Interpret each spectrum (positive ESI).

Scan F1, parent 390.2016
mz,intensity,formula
95.0606,87,C5H7N2+
163.1120,56,C11H15O+
192.0765,58,C9H10N3O2+
232.1082,79,C12H14N3O2+
250.1184,75,C12H16N3O3+
284.1390,45,C16H18N3O2+
316.1660,55,C17H22N3O3+ loss of C3H6O2
330.1452,127,C17H20N3O4+ loss of C3H8O
330.1812,61,C18H24N3O3+ loss of C2H4O2
345.1693,59,
356.1981,50,
358.1769,489,C19H24N3O4+ loss of CH4O
359.1791,96,
390.2029,999,precursor
ID: Likely formula C20H27N3O5 ([M+H]+, ion C20H28N3O5+). Retention time: 322 s.

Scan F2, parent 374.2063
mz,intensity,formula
95.0599,71,C5H7N2+
193.0838,158,C9H11N3O2+•
206.0917,60,C10H12N3O2+
234.1230,229,C12H16N3O2+
286.1543,92,C16H20N3O2+ loss of C4H8O2
314.1510,166,
314.1848,117,
328.1648,78,C18H22N3O3+ loss of C2H6O
329.1719,74,
342.1812,696,C19H24N3O3+ loss of CH4O
343.1840,160,
356.1986,62,
359.2439,55,
374.2077,999,precursor
ID: Ion formula probably C20H28N3O4+. Retention time: 329 s.

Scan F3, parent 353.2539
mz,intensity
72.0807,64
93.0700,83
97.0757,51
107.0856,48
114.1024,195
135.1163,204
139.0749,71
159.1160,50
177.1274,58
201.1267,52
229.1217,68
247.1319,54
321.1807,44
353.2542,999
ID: Formula candidates: C18H33N4O3+ 0.30. By mass alone: 114.1024 C5H12N3+, 107.0856 C8H11+, 97.0757 C5H9N2+, 93.0700 C7H9+, 72.0807 C4H10N+. Retention time: 353 s.

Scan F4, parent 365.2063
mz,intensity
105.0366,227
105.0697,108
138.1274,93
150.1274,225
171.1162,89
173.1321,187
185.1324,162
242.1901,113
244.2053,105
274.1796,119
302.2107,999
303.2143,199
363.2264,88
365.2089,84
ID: Formula candidates: C19H29N2O5+ 0.38. By mass alone: 173.1321 C13H17+, 171.1162 C13H15+, 150.1274 C10H16N+, 138.1274 C9H16N+, 105.0697 C8H9+. Retention time: 365 s.

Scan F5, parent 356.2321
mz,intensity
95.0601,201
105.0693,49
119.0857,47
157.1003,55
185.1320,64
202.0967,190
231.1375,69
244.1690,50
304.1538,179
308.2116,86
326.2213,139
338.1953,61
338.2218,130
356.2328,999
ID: Neutral losses: H2O to 338.2218, CH2O to 326.2213. By mass alone: 119.0857 C9H11+, 105.0693 C8H9+, 95.0601 C5H7N2+. Retention time: 382 s.

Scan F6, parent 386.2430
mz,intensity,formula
95.0605,71,C5H7N2+
107.0843,57,
110.0471,103,C5H6N2O+•
125.0706,446,C6H9N2O+
135.1162,62,
138.0900,58,
213.1257,59,C13H15N3+•
230.1538,174,C15H20NO+
234.1227,102,C12H16N3O2+
242.1536,59,C16H20NO+
354.2163,318,C21H28N3O2+ loss of CH4O
355.2209,68,
356.2310,68,
386.2430,999,precursor
ID: Ion formula probably C22H32N3O3+. This ion alone may not settle the call. Retention time: 387 s.

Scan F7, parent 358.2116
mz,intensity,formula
95.0604,143,C5H7N2+
112.0866,54,C5H10N3+
121.1009,38,
138.0659,49,C6H8N3O+
161.1322,54,C12H17+
168.0760,58,C7H10N3O2+
177.0877,111,
201.1274,36,C14H17O+
206.0914,45,C10H12N3O2+
207.0980,96,
338.1412,65,
340.2018,41,C20H26N3O2+ loss of H2O
356.1519,104,
358.2118,999,precursor
ID: Likely formula C20H27N3O3 ([M+H]+, ion C20H28N3O3+). Retention time: 395 s.

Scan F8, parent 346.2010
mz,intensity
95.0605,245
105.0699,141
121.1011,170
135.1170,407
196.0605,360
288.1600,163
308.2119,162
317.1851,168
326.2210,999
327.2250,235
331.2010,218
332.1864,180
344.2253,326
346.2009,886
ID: Ion formula probably C20H28NO4+. Retention time: 399 s.

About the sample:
Organism or sample type: Dysidea (sponge)
Preparation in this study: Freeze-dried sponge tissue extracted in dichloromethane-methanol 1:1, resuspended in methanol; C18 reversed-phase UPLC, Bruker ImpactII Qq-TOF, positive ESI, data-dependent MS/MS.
Study design: Marine sponges of many genera from several tropical locations were profiled by LC-MS/MS to study bromotyrosine alkaloids and their link to the microbiome. The design is observational, comparing sponge genera, with technical replicate injections per specimen.
Sample metadata: extract: dichloromethane-methanol (1:1); setting: Solomon Islands; material: frozen sponge tissue; method: C18 reversed phase, positive ESI, Bruker ImpactII Qq-TOF
Data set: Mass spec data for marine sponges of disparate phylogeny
Keywords: Marine sponge, Natural products
Repository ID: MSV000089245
